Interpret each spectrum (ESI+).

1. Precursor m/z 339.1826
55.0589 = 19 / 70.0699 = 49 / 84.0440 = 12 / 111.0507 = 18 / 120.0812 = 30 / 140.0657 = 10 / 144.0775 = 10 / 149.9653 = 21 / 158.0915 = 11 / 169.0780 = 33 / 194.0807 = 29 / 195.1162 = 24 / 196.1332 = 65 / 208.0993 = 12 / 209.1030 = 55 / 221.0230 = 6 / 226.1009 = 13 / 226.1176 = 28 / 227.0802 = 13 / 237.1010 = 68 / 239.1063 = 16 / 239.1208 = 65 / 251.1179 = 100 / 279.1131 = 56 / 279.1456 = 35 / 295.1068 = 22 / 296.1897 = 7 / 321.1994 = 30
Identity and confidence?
By mass alone: 120.0812 C8H10N+, 84.0440 C4H6NO+. Commonly read as 120.0812 (phenylalanine immonium), though other structures fit. Retention time: 15.3 min.

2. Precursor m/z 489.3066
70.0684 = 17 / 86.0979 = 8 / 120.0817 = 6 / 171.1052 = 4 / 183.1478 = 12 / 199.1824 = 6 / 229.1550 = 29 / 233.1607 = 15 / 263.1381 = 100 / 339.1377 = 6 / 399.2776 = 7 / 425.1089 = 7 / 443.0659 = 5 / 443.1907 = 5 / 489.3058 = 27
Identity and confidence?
C26H41N4O5+; most likely C26H40N4O5 as [M+H]+. No structure assigned. Retention time: 15.3 min.
Peak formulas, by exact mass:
  489.3058 C26H41N4O5+ precursor
  399.2776 C23H35N4O2+
  263.1381 C14H19N2O3+
  233.1607 C9H21N4O3+
  229.1550 C11H21N2O3+
  199.1824 C11H23N2O+
  120.0817 C8H10N+

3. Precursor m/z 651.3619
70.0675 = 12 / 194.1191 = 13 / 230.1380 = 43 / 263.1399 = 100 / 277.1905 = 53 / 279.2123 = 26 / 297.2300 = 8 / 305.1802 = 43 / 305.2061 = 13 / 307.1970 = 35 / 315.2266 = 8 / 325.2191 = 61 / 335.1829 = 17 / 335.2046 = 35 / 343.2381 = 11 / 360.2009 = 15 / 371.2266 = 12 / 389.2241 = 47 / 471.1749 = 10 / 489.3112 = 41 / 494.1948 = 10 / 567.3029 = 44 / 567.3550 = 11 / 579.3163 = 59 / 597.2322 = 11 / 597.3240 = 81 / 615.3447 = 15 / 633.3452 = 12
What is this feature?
Neutral losses: 2 H2O to 615.3447, C6H10O5 to 489.3112. Retention time: 15.3 min.

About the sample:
Source given for the study: vinegar
Acquired on: Agilent 5977B,  TripleTOF5600
Material: commercial vinegar
Title: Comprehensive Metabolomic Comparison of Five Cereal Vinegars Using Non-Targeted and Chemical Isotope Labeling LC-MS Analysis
Keywords: GC-MS, LC-MS
